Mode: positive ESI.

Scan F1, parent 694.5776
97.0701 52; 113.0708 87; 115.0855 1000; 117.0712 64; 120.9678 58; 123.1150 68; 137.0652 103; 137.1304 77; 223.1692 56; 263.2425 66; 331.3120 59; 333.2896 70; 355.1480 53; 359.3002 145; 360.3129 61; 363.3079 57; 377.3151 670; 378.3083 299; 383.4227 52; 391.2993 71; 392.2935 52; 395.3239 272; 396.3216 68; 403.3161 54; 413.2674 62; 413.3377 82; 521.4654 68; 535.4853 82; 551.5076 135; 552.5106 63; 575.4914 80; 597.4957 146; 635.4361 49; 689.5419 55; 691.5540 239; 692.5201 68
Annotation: By mass alone: 115.0855 C5H11N2O+, 113.0708 C5H9N2O+. Retention 12.1 min.

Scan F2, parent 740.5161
95.0817 128; 109.0969 104; 120.9616 275; 122.1000 58; 135.1141 73; 164.0052 703; 177.1635 75 C13H21+; 195.0019 287 C3H9NaO6P+; 247.2435 77 C18H31+; 265.2473 212; 279.1543 68 C14H24NaO4+; 300.2969 67; 305.2054 62; 308.2852 68; 339.2960 119; 415.2130 115; 415.2491 65; 503.3246 63; 563.5267 77; 577.5236 319; 578.5177 138; 585.4976 58; 589.5109 81; 599.5016 197 C37H68NaO4+; 600.5015 265 C38H66NO4+; 601.4461 70; 602.4799 61 C37H64NO5+; 603.4248 89; 603.5314 1000 C37H72NaO4+; 642.5331 62; 697.4650 184; 698.4731 62 C36H70NNaO8P+ loss of C3H6; 699.4627 104; 737.5430 81; 738.5185 70; 738.6319 145
Annotation: Tentatively the lipid PE 34:1 (C39H76NO8P, [M+Na]+). Retention 12.2 min.

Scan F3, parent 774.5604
108.0829 53; 111.1137 68; 115.0748 49 C6H11O2+; 132.0656 51 C5H10NO3+; 151.1130 59; 153.1289 69; 154.9938 47; 167.9842 46; 184.0740 66; 195.0038 116 C5H8O6P+; 265.2538 207 C18H33O+; 277.1886 44; 279.2614 63; 334.2583 45 C17H36NO5+; 339.2885 54 C21H39O3+; 353.2949 61; 354.3074 110; 355.2704 42; 367.2903 83; 369.3175 41 C26H41O+; 415.2130 49; 441.2340 44; 574.4961 52; 633.4642 47; 633.5438 1000 C40H73O5+; 634.5419 301 C39H72NO5+; 635.5595 97 C40H75O5+; 711.5281 63 C41H76O7P+ loss of CH5NO2; 712.5237 100 C40H75NO7P+ loss of C2H6O2; 719.5310 47; 727.4872 78; 729.4951 54; 733.4388 48; 739.3041 41; 771.5973 48; 772.4792 47
Annotation: Tentative composition C42H81NO9P+. Likely class: Glycerophospholipids. Retention 12.2 min.

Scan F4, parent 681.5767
111.1217 87; 113.0687 98; 115.0860 1000 C5H11N2O+; 116.0686 213; 116.0893 259; 135.1147 88; 152.1544 84; 158.0820 98 C7H12NO3+; 159.0723 90; 161.0807 107 C7H13O4+; 181.1075 114 C7H17O5+; 237.2145 149; 237.2378 103; 254.2413 84; 306.2743 90; 333.2850 125; 334.3003 82; 335.2937 104 C22H39O2+; 351.3017 420; 352.2819 420 C21H38NO3+; 353.2852 169; 368.2766 90 C21H38NO4+; 369.3096 678 C21H41N2O3+; 370.3160 169; 377.2961 146; 378.3057 250; 387.3073 116 C22H43O5+; 396.3307 130; 401.3208 93; 447.5025 102; 459.8033 93; 551.2925 96; 570.5567 120; 588.9135 84; 679.4562 99; 681.5767 216 C40H77N2O6+ (precursor)
Annotation: Ion C40H77N2O6+, likely [M+H]+ of C40H76N2O6; structure open. Retention 12.3 min.
Chance of each structure for C40H76N2O6 [M+H]+: CCCCCCCCCCCCCC(CC(=O)NC(CCCN)C(=O)O)OC(=O)C(O)CCCCCCCCC1CC1CCCCCC (0.38) | CCCCCCCCCCCCCC(CC(=O)NC(CCCN)C(=O)O)OC(=O)CC(O)CCCCCCCC1CC1CCCCCC (0.25) | something else (0.37)

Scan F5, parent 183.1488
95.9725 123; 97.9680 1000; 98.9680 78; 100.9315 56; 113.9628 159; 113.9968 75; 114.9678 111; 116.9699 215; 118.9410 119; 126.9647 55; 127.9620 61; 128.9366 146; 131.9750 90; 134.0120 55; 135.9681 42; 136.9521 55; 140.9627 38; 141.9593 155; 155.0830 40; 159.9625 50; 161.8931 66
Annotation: Likely inorganic or metal-containing ion. Retention 12.7 min.

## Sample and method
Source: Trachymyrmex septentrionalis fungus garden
Acquired on: maXis
Method: C18 UHPLC, maXis Q-TOF ESI
Material: fungus garden
Extract: DCM:MeOH 2:1
Dataset: 20180213 NSF FGA metadata MassIVE
